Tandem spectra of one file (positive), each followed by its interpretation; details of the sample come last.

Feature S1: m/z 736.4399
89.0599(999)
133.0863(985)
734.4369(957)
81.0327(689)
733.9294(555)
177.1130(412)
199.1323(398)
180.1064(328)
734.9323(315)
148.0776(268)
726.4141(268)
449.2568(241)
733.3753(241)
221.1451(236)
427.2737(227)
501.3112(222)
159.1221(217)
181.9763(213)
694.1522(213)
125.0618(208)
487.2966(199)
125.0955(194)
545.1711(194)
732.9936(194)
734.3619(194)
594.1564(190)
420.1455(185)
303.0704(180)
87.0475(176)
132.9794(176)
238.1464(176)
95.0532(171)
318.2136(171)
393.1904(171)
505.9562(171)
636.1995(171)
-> By mass alone: 133.0863 C6H13O3+, 89.0599 C4H9O2+. Possible markers: 133.0863 (polyethylene glycol unit), 89.0599 (polyethylene glycol unit). No formula scored well. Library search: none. tR 3.8 min.

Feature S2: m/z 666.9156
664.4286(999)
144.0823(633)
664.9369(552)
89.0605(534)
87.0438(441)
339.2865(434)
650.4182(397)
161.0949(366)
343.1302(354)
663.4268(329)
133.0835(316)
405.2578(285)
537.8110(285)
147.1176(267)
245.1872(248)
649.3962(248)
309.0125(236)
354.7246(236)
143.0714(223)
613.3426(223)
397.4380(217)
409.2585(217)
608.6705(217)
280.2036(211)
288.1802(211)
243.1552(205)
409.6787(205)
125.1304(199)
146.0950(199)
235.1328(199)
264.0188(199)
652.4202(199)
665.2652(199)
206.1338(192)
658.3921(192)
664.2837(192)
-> By mass alone: 89.0605 C4H9O2+, 87.0438 C4H7O2+. Possible markers: 89.0605 (polyethylene glycol unit). No formula scored well. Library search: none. tR 5.0 min.

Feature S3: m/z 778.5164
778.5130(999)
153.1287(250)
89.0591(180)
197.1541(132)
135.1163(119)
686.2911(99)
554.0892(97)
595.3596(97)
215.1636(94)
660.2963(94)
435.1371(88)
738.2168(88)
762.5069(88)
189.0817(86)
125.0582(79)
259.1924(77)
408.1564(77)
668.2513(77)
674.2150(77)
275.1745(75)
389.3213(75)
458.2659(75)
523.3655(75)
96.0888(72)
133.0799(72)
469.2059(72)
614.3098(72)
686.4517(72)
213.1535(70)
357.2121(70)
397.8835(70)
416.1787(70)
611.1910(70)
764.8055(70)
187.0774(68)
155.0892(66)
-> Tentative composition C36H76NO16+. This scan alone may not settle the call. tR 4.4 min.

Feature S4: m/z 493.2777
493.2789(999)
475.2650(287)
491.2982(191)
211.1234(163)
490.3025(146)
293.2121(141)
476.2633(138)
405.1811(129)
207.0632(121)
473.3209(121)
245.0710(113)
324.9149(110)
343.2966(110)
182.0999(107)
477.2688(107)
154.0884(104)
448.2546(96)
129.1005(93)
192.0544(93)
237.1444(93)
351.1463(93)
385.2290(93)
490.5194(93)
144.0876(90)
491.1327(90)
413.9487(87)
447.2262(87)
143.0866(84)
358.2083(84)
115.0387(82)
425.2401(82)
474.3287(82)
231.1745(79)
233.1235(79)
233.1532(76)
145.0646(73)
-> Losses from the precursor: H2O to 475.2650, CH3NO to 448.2546. By mass alone: 115.0387 C5H7O3+. No formula scored well. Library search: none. tR 4.8 min.

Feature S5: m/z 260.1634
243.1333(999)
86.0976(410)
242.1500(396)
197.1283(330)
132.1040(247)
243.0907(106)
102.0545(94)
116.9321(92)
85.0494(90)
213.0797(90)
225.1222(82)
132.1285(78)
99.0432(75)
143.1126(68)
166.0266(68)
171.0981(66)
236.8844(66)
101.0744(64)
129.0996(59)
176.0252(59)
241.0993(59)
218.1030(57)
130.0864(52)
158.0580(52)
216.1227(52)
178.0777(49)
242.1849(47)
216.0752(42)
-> By mass alone: 130.0864 C6H12NO2+, 102.0545 C4H8NO2+. No formula scored well. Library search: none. tR 0.9 min.

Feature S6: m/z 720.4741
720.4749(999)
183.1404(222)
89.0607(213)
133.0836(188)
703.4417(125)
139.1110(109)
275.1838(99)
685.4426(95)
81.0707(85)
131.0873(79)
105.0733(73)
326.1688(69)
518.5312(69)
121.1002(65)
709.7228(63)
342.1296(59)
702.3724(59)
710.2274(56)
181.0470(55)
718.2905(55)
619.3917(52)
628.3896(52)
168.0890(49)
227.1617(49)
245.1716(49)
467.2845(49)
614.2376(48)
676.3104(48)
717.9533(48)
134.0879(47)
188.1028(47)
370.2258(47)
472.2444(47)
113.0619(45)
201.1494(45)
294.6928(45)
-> By mass alone: 121.1002 C9H13+, 81.0707 C6H9+. No formula scored well. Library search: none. tR 4.1 min.

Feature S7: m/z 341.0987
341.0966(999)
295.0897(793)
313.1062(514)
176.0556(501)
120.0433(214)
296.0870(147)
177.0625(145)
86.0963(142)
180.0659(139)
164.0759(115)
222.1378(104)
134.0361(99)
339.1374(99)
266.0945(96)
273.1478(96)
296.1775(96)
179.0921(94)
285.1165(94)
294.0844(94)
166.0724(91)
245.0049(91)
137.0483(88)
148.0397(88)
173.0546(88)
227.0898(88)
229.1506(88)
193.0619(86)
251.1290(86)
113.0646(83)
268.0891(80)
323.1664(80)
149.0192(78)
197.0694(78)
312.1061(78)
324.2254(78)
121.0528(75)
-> Likely formula C15H12N6O4 ([M+H]+, ion C15H13N6O4+). tR 2.2 min.

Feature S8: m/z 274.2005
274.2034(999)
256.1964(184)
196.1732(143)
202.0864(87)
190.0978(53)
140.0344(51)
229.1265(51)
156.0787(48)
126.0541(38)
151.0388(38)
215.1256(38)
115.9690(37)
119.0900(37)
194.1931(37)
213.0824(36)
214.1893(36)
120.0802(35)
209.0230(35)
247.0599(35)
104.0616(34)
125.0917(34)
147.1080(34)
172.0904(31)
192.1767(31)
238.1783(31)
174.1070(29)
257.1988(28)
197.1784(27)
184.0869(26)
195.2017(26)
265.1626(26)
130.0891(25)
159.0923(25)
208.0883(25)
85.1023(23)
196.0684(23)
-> Losses from the precursor: 2 H2O to 238.1783, C3H9N to 215.1256. No formula scored well. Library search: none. tR 2.0 min.

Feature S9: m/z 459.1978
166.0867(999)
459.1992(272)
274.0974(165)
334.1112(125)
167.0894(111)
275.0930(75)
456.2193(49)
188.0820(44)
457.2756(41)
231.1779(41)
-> By mass alone: 166.0867 C9H12NO2+. No formula scored well. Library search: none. tR 3.1 min.

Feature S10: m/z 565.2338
565.2364(999) (precursor)
142.0836(183)
520.2172(154)
547.2322(144)
205.1173(142) (C8H17N2O4+)
169.0615(131) (C7H9N2O3+)
100.0714(127)
562.2974(111)
547.1998(110) (C22H33N3O13+•)
265.0796(104)
243.1344(100) (C11H19N2O4+)
201.1249(98) (C12H15N3+•)
231.0901(94) (C16H11N2+)
563.2779(94)
442.1514(90) (C14H26N4O12+•)
283.1014(85)
333.1299(85) (C13H21N2O8+)
218.0656(83) (C8H12NO6+)
241.0950(83) (C11H15NO5+•)
311.0717(79) (C9H15N2O10+)
330.1438(77) (C19H22O5+•)
313.2419(75)
163.1077(73) (C6H15N2O3+)
137.0575(71) (C6H7N3O+•)
145.1000(71) (C11H13+)
315.1218(71)
505.2108(67) (C20H33N4O11+ (C2H4O2 lost))
219.0909(65) (C15H11N2+)
166.0862(63) (C9H12NO2+)
224.0541(63) (C10H10NO5+)
443.2435(63)
172.0970(61) (C8H14NO3+)
204.0672(61) (C14H8N2+•)
203.0807(60) (C11H11N2O2+)
346.1306(60)
460.2072(58)
-> Tentatively Aerobactin, CC(=O)N(O)CCCCC(NC(=O)CC(O)(CC(=O)NC(CCCCN(O)C(C)=O)C(=O)O)C(=O)O)C(=O)O (C22H36N4O13, [M+H]+). Likely class: Carboxylic acids and derivatives. (p = 0.61). tR 2.2 min.
Candidates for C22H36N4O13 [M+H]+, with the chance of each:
Aerobactin, CC(=O)N(O)CCCCC(NC(=O)CC(O)(CC(=O)NC(CCCCN(O)C(C)=O)C(=O)O)C(=O)O)C(=O)O (61%)
not listed (39%)

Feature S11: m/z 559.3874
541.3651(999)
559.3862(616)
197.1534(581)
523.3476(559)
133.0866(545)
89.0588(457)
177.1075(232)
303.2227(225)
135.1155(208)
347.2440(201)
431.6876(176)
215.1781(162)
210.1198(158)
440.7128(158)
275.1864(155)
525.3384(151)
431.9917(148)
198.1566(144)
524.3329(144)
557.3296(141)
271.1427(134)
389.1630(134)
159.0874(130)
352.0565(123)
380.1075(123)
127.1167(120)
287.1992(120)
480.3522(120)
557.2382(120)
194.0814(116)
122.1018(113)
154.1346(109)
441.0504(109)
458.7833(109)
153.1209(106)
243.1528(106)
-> By mass alone: 133.0866 C6H13O3+, 89.0588 C4H9O2+. Possible markers: 133.0866 (polyethylene glycol unit), 89.0588 (polyethylene glycol unit). No formula scored well. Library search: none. tR 4.2 min.

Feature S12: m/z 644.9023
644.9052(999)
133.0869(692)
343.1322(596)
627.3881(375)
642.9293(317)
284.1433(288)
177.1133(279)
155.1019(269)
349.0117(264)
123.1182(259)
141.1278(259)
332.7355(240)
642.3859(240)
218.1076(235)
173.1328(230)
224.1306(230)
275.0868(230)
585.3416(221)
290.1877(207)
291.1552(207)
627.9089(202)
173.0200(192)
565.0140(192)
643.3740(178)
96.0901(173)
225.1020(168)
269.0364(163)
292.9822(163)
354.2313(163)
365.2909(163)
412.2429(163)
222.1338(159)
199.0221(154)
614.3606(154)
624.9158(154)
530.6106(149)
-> By mass alone: 173.1328 C13H17+, 141.1278 C9H17O+. No formula scored well. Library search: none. tR 5.0 min.

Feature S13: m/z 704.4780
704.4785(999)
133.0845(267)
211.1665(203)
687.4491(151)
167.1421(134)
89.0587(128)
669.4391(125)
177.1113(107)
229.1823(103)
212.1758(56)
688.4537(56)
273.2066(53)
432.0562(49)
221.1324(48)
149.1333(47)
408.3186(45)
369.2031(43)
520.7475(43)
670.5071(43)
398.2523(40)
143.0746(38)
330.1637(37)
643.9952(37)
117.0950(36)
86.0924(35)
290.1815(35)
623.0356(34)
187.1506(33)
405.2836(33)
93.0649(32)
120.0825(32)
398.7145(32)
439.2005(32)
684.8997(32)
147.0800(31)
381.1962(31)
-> Losses from the precursor: NH3 to 687.4491, H2O + NH3 to 669.4391. By mass alone: 89.0587 C4H9O2+. Possible markers: 89.0587 (polyethylene glycol unit). No formula scored well. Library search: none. tR 4.6 min.

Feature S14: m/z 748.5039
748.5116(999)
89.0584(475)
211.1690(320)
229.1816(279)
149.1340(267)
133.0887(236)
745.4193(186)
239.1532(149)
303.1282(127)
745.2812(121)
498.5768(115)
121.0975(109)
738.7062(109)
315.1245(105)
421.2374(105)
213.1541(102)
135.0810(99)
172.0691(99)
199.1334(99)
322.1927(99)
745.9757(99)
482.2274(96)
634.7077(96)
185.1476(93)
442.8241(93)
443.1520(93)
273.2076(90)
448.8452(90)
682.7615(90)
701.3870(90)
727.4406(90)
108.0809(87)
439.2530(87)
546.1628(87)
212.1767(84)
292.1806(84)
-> By mass alone: 135.0810 C9H11O+, 108.0809 C7H10N+. No formula scored well. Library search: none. tR 4.6 min.

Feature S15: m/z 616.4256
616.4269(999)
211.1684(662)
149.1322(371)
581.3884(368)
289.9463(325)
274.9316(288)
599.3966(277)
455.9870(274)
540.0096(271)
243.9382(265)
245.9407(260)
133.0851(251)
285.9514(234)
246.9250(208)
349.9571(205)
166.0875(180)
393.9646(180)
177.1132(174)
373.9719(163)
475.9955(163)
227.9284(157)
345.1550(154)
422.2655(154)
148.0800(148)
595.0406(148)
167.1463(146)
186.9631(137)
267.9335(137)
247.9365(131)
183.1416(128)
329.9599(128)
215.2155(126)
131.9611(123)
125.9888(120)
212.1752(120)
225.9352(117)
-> Losses from the precursor: NH3 to 599.3966, H2O + NH3 to 581.3884. By mass alone: 149.1322 C11H17+. No formula scored well. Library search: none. tR 4.6 min.

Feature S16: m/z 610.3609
610.3584(999) (precursor)
608.3488(342)
317.1489(283) (C17H21N2O4+)
168.1035(248)
359.1821(199) (C19H25N3O4+•)
303.1687(153) (C17H23N2O3+)
607.3207(153)
180.1055(150)
358.1740(130) (C19H24N3O4+)
301.1504(108) (C12H21N4O5+)
468.2458(99) (C26H34N3O5+)
285.1494(95) (C18H21O3+)
89.0568(88)
593.3290(85) (C33H45N4O6+ (NH3 lost))
343.1694(83) (C24H23O2+)
485.2600(82) (C25H35N5O5+•)
293.1868(81) (C16H25N2O3+)
483.2593(80) (C26H35N4O5+)
411.2354(78) (C20H33N3O6+•)
251.1637(71) (C15H23O3+)
344.1772(61)
375.1509(61) (C17H21N5O5+•)
177.1117(60)
300.1730(60) (C22H22N+)
466.2254(60) (C30H30N2O3+•)
607.3674(60)
158.1407(58)
286.1609(58)
603.8160(58)
326.0228(56)
593.2629(56)
425.2566(54) (C26H35NO4+•)
209.0799(53) (C11H13O4+)
312.6944(53)
258.1321(49) (C12H20NO5+)
291.1684(49)
-> Tentative composition C33H48N5O6+. (p = 0.55). tR 3.8 min.
Candidates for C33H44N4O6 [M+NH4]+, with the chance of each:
Urobilinogen, CCC1=C(C)C(Cc2[nH]c(Cc3[nH]c(CC4NC(=O)C(C)=C4CC)c(C)c3CCC(=O)O)c(CCC(=O)O)c2C)NC1=O (46%)
not listed (54%)

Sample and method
Source: Homo sapiens
Instrument: maXis
Study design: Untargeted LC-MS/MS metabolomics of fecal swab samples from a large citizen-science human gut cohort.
Clinical group: healthy
Material: feces
Extract: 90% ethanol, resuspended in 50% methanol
Project: AmericanGut3K dataset
Repository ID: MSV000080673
